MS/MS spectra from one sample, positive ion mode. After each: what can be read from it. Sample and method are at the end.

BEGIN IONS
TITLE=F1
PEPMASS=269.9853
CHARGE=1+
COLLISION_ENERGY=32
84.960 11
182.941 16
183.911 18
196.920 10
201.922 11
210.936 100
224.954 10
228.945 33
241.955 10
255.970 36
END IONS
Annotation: Reads as inorganic or metal-containing ion. (p = 0.80). RT 14.0 min.

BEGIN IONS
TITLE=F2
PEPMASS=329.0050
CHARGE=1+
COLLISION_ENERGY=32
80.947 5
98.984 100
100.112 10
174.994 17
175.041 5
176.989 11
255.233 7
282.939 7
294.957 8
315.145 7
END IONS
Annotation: Reads as inorganic or metal-containing ion. (p = 0.80) The spectrum may be mixed. RT 13.9 min.

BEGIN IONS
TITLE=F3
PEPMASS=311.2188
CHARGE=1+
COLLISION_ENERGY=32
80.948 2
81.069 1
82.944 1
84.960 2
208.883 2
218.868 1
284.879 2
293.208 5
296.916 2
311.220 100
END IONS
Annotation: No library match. No confident formula. Mass differences fit H2O to 293.208. RT 14.0 min.

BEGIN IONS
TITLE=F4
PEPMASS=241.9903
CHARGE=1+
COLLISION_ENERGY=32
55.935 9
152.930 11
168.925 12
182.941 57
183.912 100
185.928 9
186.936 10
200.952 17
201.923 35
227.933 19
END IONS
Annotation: Reads as inorganic or metal-containing ion. (p = 0.80). RT 14.0 min.

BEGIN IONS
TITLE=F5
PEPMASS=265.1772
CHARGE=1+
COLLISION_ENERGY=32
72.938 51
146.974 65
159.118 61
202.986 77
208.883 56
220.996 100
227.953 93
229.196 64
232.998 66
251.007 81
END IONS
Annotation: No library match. No confident formula. The spectrum may be mixed. RT 14.0 min.

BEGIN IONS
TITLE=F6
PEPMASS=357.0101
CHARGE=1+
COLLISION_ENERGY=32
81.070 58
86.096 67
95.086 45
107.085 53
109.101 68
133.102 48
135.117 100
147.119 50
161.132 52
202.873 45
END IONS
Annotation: Reads as inorganic or metal-containing ion. A better scan would help confirm this. (p = 0.78) The spectrum may be mixed. RT 13.9 min.

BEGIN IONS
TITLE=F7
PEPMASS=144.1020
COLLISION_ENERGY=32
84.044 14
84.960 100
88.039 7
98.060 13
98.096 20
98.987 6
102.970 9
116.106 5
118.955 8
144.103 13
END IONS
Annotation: Composition C7H14NO2+; not identified further. Much of the strong signal is not assigned to this ion. RT 14.0 min.

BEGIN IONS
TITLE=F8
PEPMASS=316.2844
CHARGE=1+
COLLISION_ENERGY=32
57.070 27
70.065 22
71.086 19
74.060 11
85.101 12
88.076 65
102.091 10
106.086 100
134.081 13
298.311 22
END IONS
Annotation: Ion C18H38NO3+, likely [M+H]+ of C18H37NO3; structure open. (p = 0.70) The spectrum may be mixed. RT 14.0 min.
Peaks:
  57.070 C4H9+
  70.065 C4H8N+
  71.086 C5H11+
  74.060 C3H8NO+
  85.101 C6H13+
  88.076 C4H10NO+
  102.091 C5H12NO+
  106.086 C4H12NO2+
  134.081 C5H12NO3+
Candidates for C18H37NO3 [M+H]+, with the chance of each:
  N,N-bis(2-hydroxyethyl)tetradecanamide, CCCCCCCCCCCCCC(=O)N(CCO)CCO, p=25%
  other, p=75%

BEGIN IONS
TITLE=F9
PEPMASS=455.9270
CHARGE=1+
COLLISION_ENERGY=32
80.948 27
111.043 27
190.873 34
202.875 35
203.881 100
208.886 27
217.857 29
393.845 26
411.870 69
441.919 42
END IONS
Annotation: Reads as inorganic or metal-containing ion. (p = 0.80). RT 13.9 min.

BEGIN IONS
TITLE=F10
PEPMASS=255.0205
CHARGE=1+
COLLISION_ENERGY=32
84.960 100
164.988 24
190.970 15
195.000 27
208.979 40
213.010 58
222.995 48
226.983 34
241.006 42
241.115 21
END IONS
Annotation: Likely calcium adduct ion: CaC6H15O6S+. (p = 0.57) The spectrum may be mixed. RT 13.9 min.

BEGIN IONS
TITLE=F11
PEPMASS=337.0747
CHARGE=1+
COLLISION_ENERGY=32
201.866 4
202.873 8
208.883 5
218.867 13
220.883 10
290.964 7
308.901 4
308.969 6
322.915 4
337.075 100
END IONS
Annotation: Likely iron adduct ion: Fe2C9H27N3O3+. (p = 0.53). RT 13.9 min.

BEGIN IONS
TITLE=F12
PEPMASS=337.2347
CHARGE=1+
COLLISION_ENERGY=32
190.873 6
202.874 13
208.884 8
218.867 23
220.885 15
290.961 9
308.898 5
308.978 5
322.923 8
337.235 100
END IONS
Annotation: Tentative composition C18H34NaO4+. This ion alone may not settle the call. The spectrum may be mixed. RT 13.9 min.

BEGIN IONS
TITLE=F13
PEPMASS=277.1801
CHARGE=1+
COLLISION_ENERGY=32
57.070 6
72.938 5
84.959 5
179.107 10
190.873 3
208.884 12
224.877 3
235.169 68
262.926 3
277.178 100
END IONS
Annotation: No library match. Formula candidates: C17H25O3+ 0.93. Under C17H25O3+: assigned ions: 235.169 C15H23O2+, 179.107 C11H15O2+, 57.070 C4H9+. Mass differences fit C2H2O to 235.169. RT 13.9 min.

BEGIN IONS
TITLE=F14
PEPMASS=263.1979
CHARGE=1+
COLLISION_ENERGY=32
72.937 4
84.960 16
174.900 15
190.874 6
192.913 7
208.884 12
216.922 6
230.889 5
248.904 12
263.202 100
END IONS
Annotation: Reads as inorganic or metal-containing ion. (p = 0.80). RT 13.9 min.

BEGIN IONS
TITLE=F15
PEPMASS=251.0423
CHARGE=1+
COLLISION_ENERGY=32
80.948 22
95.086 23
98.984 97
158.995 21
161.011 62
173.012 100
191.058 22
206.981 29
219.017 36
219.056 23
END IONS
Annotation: Reads as metal adduct ion. (p = 0.53) The spectrum may be mixed. RT 13.9 min.

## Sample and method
Sample origin: Homo sapiens
MS platform: Thermo Q Exactive HF-X Orbitrap
Run type: standard
Material: NIST SRM 1950 blood plasma
This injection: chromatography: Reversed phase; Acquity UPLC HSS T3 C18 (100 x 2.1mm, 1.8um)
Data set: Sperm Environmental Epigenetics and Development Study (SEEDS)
